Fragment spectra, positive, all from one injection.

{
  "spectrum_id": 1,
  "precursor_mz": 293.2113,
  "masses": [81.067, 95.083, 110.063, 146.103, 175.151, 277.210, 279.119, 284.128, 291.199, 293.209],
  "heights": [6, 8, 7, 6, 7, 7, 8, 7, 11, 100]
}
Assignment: Tentative composition C18H29O3+. A better scan would help confirm this. Eluted at 5.3 min.

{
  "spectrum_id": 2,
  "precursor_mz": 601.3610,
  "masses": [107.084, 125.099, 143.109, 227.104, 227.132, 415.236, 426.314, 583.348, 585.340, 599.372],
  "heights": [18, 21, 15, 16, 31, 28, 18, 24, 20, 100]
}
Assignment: Neutral losses: H2O to 583.348. Eluted at 5.2 min.

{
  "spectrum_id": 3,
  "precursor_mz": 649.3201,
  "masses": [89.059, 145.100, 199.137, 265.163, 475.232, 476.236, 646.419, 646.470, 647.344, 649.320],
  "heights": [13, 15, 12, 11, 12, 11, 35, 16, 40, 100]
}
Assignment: By mass alone: 89.059 C4H9O2+. Eluted at 5.2 min.

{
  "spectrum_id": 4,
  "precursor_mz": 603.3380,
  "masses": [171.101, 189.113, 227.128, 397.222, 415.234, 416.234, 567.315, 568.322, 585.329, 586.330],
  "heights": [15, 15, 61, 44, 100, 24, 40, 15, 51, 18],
  "ion": ["C9H15O3+", "C9H17O4+", "C12H19O4+", "C21H33O7+", "C21H35O8+", "", "C30H47O10+ (loss of 2 H2O)", "C30H48O10+•", "", ""]
}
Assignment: Tentative composition C30H51O12+. Eluted at 5.0 min.

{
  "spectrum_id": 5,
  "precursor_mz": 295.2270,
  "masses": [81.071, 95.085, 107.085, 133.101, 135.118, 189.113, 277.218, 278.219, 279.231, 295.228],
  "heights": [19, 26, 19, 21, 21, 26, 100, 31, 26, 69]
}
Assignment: By mass alone: 133.101 C10H13+, 107.085 C8H11+, 95.085 C7H11+. Eluted at 5.0 min.

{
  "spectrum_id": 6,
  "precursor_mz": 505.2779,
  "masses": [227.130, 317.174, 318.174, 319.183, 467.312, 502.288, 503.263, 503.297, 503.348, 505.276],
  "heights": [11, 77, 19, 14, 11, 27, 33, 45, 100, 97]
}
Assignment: Tentative composition C28H41O8+. A better scan would help confirm this. Eluted at 4.9 min.

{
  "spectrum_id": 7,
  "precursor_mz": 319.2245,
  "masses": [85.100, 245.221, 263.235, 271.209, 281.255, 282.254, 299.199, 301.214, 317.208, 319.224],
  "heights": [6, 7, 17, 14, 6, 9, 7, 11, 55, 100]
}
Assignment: Tentative composition C18H32NaO3+. Eluted at 5.3 min.

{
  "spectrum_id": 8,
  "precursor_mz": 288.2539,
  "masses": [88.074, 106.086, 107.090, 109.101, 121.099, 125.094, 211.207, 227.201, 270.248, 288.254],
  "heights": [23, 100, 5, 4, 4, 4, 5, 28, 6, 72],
  "ion": ["", "C4H12NO2+", "", "", "", "", "", "C14H27O2+ (loss of C2H7NO)", "", "precursor"]
}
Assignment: [M+H]+ of C16H33NO3; a weak lead is Lauryl diethanolamide, CCCCCCCCCCCC(=O)N(CCO)CCO or something close to it. A better scan would help confirm this. Estimated probability 0.53. Eluted at 5.0 min.
Chance of each structure for C16H33NO3 [M+H]+: Lauryl diethanolamide, CCCCCCCCCCCC(=O)N(CCO)CCO 53% | something else 47%

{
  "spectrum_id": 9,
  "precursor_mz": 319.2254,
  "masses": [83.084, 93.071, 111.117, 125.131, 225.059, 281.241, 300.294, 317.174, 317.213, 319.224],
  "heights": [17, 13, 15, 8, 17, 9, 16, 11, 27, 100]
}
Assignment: By mass alone: 125.131 C9H17+, 111.117 C8H15+. Eluted at 5.2 min.

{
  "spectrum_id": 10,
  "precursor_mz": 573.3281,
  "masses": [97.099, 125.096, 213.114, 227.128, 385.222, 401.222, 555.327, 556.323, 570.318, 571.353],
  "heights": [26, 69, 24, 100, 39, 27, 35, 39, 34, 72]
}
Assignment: By mass alone: 125.096 C8H13O+. Eluted at 5.2 min.

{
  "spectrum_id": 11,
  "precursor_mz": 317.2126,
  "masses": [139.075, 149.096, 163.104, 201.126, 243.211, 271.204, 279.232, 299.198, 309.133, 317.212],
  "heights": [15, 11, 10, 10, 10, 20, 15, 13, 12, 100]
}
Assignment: Composition C20H29O3+; not identified further. A better scan would help confirm this. Eluted at 5.3 min.

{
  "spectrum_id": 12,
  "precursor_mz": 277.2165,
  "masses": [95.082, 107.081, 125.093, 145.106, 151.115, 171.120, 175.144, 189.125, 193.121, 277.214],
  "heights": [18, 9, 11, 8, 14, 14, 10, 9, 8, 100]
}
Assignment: Tentative composition C18H29O2+. Eluted at 5.1 min.

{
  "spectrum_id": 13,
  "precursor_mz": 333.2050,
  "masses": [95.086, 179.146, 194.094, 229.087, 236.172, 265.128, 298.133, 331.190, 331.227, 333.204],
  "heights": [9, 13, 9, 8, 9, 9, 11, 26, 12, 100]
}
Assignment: Tentative composition C20H29O4+. A better scan would help confirm this. Eluted at 5.3 min.

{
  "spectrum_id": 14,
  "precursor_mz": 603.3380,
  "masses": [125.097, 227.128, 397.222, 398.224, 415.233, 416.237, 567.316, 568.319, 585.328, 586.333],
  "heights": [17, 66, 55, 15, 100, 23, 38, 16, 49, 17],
  "ion": ["C8H13O+", "C12H19O4+", "C21H33O7+", "", "C21H35O8+", "", "C30H47O10+ (loss of 2 H2O)", "", "C30H49O11+ (loss of H2O)", ""]
}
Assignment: Tentative composition C30H51O12+. Eluted at 5.0 min.

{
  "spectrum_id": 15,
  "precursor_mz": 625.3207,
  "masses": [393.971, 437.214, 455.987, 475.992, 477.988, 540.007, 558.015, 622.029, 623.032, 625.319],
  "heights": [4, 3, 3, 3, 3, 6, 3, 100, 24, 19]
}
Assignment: Tentative composition C30H50NaO12+. Another ion of the same compound would help confirm this. Much of the strong signal is not assigned to this ion. Eluted at 5.0 min.

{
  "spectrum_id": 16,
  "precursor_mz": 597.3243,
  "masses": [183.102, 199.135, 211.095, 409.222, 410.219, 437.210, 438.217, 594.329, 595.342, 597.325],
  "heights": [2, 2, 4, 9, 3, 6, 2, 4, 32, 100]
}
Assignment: Composition C29H50NaO11+; not identified further. A better scan would help confirm this. Eluted at 5.0 min.

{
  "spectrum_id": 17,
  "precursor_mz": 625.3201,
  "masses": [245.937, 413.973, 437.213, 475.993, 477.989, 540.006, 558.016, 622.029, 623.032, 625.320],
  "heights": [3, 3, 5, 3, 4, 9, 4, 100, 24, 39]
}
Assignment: Tentative composition C30H50NaO12+. Another ion of the same compound would help confirm this. Much of the strong signal is not assigned to this ion. Eluted at 5.0 min.

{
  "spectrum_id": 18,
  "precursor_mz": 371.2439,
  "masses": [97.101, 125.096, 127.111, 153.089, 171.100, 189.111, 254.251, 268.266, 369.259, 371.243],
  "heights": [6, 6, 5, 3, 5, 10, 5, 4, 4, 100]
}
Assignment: Tentative composition C20H35O6+. A better scan would help confirm this. Eluted at 5.3 min.

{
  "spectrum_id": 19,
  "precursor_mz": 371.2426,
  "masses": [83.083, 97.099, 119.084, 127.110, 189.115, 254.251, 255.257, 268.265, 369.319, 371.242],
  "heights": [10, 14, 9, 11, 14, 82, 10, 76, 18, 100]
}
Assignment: Tentative composition C20H35O6+. A better scan would help confirm this. Much of the strong signal is not assigned to this ion. Eluted at 5.2 min.

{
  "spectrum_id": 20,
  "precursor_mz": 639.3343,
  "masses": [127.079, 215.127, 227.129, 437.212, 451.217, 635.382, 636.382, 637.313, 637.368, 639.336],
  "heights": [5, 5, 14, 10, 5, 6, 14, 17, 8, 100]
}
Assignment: Tentative composition C31H52NaO12+. A better scan would help confirm this. Eluted at 5.2 min.

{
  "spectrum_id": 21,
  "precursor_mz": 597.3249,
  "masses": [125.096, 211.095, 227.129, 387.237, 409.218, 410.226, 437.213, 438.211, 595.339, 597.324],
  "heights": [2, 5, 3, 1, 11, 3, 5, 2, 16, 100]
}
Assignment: Tentative composition C29H50NaO11+. Another ion of the same compound would help confirm this. Eluted at 4.9 min.

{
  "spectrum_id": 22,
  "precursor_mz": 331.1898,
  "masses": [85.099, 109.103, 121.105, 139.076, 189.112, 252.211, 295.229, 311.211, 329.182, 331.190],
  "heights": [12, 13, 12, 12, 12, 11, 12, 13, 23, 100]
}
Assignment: Tentative composition C20H27O4+. A better scan would help confirm this. Eluted at 5.1 min.

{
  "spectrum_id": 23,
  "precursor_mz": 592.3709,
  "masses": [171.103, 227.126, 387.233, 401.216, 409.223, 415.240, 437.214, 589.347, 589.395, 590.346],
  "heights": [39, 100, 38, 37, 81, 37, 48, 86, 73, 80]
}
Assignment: Composition C29H54NO11+; not identified further. A better scan would help confirm this. Eluted at 5.0 min.

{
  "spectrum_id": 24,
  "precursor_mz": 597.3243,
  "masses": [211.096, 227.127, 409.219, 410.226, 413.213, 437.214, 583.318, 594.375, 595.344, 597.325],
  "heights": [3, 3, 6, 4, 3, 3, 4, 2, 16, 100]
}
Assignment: Composition C29H50NaO11+; not identified further. A better scan would help confirm this. Eluted at 4.9 min.

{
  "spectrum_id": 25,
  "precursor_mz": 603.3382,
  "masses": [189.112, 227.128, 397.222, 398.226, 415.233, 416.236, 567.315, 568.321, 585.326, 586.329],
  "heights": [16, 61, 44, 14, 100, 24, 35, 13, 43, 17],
  "ion": ["C9H17O4+", "C12H19O4+", "C21H33O7+", "", "C21H35O8+", "", "C30H47O10+ (loss of 2 H2O)", "", "C30H49O11+ (loss of H2O)", ""]
}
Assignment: Tentative composition C30H51O12+. Eluted at 5.0 min.

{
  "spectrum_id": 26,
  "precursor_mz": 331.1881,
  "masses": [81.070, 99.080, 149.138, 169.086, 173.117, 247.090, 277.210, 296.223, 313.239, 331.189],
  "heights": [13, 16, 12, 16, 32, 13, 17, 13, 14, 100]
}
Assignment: Tentative composition C18H28NaO4+. Eluted at 5.1 min.

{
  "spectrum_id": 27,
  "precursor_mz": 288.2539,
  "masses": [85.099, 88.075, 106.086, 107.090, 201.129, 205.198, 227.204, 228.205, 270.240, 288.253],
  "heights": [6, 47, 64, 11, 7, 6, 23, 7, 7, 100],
  "ion": ["", "C4H10NO+", "C4H12NO2+", "", "", "", "", "", "", "precursor"]
}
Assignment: [M+H]+ of C16H33NO3; a weak lead is Lauryl diethanolamide, CCCCCCCCCCCC(=O)N(CCO)CCO or something close to it. A better scan would help confirm this. Estimated probability 0.53. Eluted at 5.0 min.
Chance of each structure for C16H33NO3 [M+H]+: Lauryl diethanolamide, CCCCCCCCCCCC(=O)N(CCO)CCO 53% | something else 47%

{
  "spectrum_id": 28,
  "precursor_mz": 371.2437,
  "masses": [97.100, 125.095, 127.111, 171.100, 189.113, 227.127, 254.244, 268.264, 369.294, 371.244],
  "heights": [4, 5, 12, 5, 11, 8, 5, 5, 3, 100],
  "ion": ["C7H13+", "C8H13O+", "C8H15O+", "C9H15O3+", "C9H17O4+", "C12H19O4+", "", "", "", "precursor"]
}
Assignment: Tentative composition C20H35O6+. A better scan would help confirm this. Estimated probability 0.81. Eluted at 5.3 min.

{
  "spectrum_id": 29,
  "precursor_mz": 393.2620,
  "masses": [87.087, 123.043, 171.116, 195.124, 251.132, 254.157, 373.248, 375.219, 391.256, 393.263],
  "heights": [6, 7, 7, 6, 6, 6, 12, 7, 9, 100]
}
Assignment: Tentative composition C23H37O5+. A better scan would help confirm this. Eluted at 5.3 min.

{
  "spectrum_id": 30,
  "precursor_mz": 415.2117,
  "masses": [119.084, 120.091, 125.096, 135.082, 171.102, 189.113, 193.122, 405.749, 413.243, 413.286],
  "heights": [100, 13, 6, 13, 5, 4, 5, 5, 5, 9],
  "ion": ["C9H11+", "", "C8H13O+", "", "C9H15O3+", "C9H17O4+", "C12H17O2+", "", "", ""]
}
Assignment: Ion C24H31O6+, likely [M+H]+ of C24H30O6; structure open. Estimated probability 0.80. Eluted at 5.0 min.

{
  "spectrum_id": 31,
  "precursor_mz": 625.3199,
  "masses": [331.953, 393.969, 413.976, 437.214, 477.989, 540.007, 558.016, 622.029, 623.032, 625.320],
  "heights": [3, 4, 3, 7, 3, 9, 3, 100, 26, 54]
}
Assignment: Tentative composition C30H50NaO12+. Another ion of the same compound would help confirm this. Much of the strong signal is not assigned to this ion. Eluted at 5.0 min.

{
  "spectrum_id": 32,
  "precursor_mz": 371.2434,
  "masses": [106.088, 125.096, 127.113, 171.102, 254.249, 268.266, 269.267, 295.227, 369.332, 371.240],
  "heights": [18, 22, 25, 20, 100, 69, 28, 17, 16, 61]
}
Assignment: By mass alone: 171.102 C9H15O3+, 125.096 C8H13O+. Eluted at 5.2 min.

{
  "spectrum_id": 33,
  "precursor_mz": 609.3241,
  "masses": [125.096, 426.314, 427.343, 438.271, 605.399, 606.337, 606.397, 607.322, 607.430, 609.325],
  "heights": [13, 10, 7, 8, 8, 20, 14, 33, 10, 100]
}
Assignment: By mass alone: 125.096 C8H13O+. Eluted at 5.2 min.

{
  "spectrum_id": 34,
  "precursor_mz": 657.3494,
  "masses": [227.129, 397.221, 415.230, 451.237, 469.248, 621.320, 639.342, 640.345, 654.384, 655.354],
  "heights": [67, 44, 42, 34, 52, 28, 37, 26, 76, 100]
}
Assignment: Unassigned. Eluted at 5.2 min.
